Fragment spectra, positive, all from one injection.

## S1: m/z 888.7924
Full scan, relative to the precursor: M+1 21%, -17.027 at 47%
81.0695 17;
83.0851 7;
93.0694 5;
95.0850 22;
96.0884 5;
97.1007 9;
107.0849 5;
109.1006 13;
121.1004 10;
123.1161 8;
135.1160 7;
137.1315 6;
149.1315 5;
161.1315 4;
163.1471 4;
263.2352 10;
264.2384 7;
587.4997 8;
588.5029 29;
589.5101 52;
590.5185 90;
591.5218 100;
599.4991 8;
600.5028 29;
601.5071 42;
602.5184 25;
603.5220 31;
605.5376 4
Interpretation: The ion is C56H104NO6+. The selected precursor is its M+2 isotope peak. RT 14.7 min. Collision energy 27.

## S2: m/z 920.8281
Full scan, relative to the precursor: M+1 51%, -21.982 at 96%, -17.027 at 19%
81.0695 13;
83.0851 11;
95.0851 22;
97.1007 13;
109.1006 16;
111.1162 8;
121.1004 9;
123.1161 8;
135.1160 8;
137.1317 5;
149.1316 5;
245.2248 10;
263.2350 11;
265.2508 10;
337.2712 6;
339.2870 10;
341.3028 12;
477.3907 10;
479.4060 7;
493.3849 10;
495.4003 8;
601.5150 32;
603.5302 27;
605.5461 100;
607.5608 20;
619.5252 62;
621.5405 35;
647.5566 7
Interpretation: Best ion formula, uncertain: C57H110NO7+. RT 14.7 min. Collision energy 27.
Peaks:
81.0695: C6H9+
83.0851: C6H11+
95.0851: C7H11+
97.1007: C7H13+
109.1006: C8H13+
111.1162: C8H15+
121.1004: C9H13+
123.1161: C9H15+
135.1160: C10H15+
137.1317: C10H17+
149.1316: C11H17+
245.2248: C18H29+
263.2350: C18H31O+
265.2508: C18H33O+
337.2712: C21H37O3+
339.2870: C21H39O3+
341.3028: C21H41O3+
477.3907: C30H53O4+
479.4060: C30H55O4+
493.3849: C30H53O5+
495.4003: C30H55O5+
603.5302: C39H71O4+
605.5461: C39H73O4+
607.5608: C39H75O4+
619.5252: C39H71O5+
621.5405: C39H73O5+
647.5566: C41H75O5+

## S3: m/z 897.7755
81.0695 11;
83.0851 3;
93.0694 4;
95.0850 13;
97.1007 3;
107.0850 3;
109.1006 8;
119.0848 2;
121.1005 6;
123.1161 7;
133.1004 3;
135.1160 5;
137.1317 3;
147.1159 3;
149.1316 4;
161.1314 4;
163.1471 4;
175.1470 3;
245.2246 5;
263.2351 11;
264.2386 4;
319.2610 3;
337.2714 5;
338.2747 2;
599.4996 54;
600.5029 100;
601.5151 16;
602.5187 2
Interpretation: The ion is C57H102NO6+. Likely class: Glycerolipids. The selected precursor is its M+1 isotope peak. Estimated probability 0.98. RT 14.7 min. Collision energy 27.

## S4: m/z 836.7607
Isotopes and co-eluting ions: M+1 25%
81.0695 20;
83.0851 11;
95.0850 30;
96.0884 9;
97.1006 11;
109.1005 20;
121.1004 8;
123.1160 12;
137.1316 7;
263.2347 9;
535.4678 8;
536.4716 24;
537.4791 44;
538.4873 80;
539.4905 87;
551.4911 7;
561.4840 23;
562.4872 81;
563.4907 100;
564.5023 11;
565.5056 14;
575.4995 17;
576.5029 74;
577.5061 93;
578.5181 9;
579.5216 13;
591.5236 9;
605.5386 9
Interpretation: The ion is C52H100NO6+. The selected precursor is its M+2 isotope peak. Estimated probability 0.92. RT 14.7 min. Collision energy 27.

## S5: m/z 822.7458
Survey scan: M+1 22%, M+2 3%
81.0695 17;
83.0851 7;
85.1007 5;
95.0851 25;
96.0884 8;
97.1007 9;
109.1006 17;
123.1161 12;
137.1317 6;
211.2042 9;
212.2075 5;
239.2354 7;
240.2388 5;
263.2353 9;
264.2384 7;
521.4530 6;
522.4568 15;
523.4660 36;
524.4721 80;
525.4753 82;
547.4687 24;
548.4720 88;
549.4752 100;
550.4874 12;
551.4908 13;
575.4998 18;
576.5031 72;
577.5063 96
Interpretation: The ion is C51H98NO6+. The selected precursor is its M+2 isotope peak. Estimated probability 0.96. RT 14.5 min. Collision energy 27.

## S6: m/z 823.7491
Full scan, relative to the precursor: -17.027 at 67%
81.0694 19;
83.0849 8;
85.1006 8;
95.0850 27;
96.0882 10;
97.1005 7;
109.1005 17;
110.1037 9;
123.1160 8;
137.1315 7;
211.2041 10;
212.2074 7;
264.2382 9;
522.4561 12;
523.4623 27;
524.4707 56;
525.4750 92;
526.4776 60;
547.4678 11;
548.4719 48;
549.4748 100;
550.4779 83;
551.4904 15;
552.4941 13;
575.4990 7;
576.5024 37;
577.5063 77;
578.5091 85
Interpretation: Best ion formula, uncertain: C50H99N2O6+. Estimated probability 0.58. RT 14.6 min. Collision energy 27.
Peaks:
81.0694: C6H9+
83.0849: C6H11+
85.1006: C6H13+
95.0850: C7H11+
97.1005: C7H13+
109.1005: C8H13+
123.1160: C9H15+
137.1315: C10H17+
211.2041: C14H27O+
526.4776: C32H64NO4+
547.4678: C30H63N2O6+
549.4748: C34H63NO4+•
550.4779: C34H64NO4+
552.4941: C34H66NO4+
575.4990: C32H67N2O6+
577.5063: C36H67NO4+•
578.5091: C36H68NO4+

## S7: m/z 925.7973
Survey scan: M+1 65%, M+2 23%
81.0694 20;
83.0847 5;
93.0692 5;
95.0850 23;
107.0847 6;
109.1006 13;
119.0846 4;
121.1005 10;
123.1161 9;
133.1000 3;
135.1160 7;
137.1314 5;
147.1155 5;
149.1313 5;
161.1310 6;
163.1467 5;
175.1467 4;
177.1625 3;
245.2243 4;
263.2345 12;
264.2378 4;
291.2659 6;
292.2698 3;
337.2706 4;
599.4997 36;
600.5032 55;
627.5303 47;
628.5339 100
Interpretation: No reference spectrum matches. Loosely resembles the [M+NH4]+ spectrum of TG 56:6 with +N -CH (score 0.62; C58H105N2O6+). No confident formula. Small ions: 161.1310 C12H17+, 147.1155 C11H15+, 137.1314 C10H17+, 135.1160 C10H15+, 123.1161 C9H15+, 121.1005 C9H13+, 109.1006 C8H13+, 107.0847 C8H11+, 95.0850 C7H11+, 81.0694 C6H9+. RT 14.6 min. Collision energy 27.

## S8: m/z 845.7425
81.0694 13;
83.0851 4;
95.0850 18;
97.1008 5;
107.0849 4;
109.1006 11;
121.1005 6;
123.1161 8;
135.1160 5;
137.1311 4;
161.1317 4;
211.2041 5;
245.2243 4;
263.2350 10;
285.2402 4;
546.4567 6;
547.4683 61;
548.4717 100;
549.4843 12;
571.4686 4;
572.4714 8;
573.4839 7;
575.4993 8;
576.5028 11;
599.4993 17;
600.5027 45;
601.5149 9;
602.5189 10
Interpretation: The ion is C53H98NO6+. The selected precursor is its M+1 isotope peak. RT 14.7 min. Collision energy 27.

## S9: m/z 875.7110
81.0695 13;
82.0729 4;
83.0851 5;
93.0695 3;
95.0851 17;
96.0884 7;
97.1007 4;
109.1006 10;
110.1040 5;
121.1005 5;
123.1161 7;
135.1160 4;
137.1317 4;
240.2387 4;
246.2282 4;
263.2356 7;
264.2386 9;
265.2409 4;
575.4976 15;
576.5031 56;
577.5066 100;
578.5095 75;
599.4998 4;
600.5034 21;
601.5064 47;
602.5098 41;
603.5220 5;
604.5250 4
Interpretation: The ion is C55H96NaO6+. A better scan would help confirm this. The spectrum may be mixed. RT 14.6 min. Collision energy 27.

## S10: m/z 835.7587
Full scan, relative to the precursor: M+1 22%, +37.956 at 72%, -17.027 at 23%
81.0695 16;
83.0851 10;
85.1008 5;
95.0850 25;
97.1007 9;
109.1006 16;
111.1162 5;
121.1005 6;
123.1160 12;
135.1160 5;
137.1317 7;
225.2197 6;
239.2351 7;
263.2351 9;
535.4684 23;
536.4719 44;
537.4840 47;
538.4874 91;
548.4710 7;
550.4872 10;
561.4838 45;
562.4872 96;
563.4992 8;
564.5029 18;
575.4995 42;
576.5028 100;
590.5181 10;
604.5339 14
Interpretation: The ion is C52H100NO6+. The selected precursor is its M+1 isotope peak. RT 14.7 min. Collision energy 27.

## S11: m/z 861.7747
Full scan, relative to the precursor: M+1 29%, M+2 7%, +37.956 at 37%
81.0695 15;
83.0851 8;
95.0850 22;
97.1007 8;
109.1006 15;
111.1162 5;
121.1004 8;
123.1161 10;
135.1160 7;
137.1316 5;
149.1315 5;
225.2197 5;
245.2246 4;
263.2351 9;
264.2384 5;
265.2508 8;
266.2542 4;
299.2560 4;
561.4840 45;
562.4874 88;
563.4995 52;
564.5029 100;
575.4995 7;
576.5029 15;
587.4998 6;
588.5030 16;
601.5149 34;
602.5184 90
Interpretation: The ion is C54H102NO6+. The selected precursor is its M+1 isotope peak. RT 14.7 min. Collision energy 27.

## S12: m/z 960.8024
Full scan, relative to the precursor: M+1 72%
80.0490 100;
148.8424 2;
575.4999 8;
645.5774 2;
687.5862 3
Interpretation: Best ion formula, uncertain: C62H106NO6+. Estimated probability 0.73. RT 14.7 min. Collision energy 27.
Peaks:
575.4999: C37H67O4+

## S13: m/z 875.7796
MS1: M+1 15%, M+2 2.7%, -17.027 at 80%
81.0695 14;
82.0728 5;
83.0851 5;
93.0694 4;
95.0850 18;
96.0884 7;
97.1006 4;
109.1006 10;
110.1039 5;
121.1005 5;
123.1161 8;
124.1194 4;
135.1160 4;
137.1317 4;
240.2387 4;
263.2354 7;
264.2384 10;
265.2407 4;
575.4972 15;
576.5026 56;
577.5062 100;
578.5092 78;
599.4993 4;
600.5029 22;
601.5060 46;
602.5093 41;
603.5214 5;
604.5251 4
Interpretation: Best ion formula, uncertain: C54H103N2O6+. Estimated probability 0.55. RT 14.6 min. Collision energy 27.
Possible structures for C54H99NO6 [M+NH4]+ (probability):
CCCCCC=CCC=CCCCCCCCC(=O)OC(COC(=O)CCCCCCCC=CCCCCCCCN)COC(=O)CCCCCCCCCCCCCCC (in silico) 0.07
CCCCCC=CCC=CCCCCCCCC(=O)OCC(COC(=O)CCCCCCCC=CCCCCCCCN)OC(=O)CCCCCCCCCCCCCCC (in silico) 0.04
something else 0.89
Peaks:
81.0695: C6H9+
83.0851: C6H11+
95.0850: C7H11+
97.1006: C7H13+
109.1006: C8H13+
121.1005: C9H13+
123.1161: C9H15+
137.1317: C10H17+
263.2354: C18H31O+
577.5062: C36H67NO4+•
578.5092: C36H68NO4+
599.4993: C34H67N2O6+
601.5060: C38H67NO4+•
602.5093: C38H68NO4+
604.5251: C38H70NO4+

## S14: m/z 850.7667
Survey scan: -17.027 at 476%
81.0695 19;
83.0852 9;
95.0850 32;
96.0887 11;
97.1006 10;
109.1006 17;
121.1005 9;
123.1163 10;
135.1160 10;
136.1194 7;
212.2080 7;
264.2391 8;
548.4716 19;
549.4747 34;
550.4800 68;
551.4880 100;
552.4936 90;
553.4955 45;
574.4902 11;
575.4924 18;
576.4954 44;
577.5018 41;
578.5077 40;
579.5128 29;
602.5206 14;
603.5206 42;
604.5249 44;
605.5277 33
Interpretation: Best ion formula, uncertain: C53H102NO6+. The selected precursor is its M+2 isotope peak. Estimated probability 0.59. RT 14.6 min. Collision energy 27.

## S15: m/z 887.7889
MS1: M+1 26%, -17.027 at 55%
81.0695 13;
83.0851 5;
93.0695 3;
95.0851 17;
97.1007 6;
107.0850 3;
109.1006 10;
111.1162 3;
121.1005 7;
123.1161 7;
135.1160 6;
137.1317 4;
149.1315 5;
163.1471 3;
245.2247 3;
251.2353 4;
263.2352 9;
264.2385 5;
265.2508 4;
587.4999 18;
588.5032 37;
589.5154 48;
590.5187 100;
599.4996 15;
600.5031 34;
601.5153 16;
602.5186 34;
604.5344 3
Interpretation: The ion is C56H104NO6+. The selected precursor is its M+1 isotope peak. RT 14.7 min. Collision energy 27.

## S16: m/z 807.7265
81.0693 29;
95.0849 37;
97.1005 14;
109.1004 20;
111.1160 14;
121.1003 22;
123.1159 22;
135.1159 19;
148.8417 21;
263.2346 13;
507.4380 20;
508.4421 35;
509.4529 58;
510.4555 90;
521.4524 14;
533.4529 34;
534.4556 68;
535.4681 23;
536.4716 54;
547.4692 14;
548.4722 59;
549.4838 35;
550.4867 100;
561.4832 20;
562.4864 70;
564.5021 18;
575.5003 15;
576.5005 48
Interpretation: The ion is C50H96NO6+. The selected precursor is its M+1 isotope peak. RT 14.6 min. Collision energy 27.

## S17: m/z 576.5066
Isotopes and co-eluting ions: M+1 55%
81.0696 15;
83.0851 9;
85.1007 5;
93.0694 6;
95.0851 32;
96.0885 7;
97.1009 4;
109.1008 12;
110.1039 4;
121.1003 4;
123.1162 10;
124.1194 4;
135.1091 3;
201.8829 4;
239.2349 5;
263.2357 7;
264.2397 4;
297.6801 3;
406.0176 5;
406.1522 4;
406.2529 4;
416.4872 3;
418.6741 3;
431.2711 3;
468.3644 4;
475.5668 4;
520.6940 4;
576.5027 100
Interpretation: Best ion formula, uncertain: C37H67O4+. RT 14.7 min. Collision energy 27.

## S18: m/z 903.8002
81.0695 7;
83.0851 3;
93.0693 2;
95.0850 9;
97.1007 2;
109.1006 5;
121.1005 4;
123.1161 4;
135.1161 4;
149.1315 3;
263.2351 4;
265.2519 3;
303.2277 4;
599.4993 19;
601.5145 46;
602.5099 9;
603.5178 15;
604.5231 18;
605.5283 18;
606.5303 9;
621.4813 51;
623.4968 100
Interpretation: The ion is C57H107O7+. This ion alone may not settle the call. The spectrum may be mixed. RT 14.6 min. Collision energy 27.

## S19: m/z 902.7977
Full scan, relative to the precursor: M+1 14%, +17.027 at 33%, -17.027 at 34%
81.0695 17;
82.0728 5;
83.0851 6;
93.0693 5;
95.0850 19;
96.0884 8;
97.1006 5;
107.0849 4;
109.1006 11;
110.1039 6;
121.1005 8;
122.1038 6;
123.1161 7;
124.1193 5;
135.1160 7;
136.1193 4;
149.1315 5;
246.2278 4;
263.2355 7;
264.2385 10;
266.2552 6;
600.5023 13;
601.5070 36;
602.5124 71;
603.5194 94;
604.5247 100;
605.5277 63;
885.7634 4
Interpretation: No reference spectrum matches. No confident formula. Small ions: 149.1315 C11H17+, 135.1160 C10H15+, 123.1161 C9H15+, 121.1005 C9H13+, 109.1006 C8H13+, 97.1006 C7H13+, 95.0850 C7H11+, 93.0693 C7H9+, 83.0851 C6H11+, 81.0695 C6H9+. RT 14.6 min. Collision energy 27.

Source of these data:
Organism: Helicoverpa armigera
Instrument: Thermo Fusion Tribrid Orbitrap
Study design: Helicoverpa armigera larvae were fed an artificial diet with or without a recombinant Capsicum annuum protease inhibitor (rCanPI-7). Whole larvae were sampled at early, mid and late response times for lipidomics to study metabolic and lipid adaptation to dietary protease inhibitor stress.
Sample metadata: medium: artificial diet; method: positive mode; material: whole larvae; treatment: artificial diet with rCanPI-7 protease inhibitor; time: late response (48 h)
Project: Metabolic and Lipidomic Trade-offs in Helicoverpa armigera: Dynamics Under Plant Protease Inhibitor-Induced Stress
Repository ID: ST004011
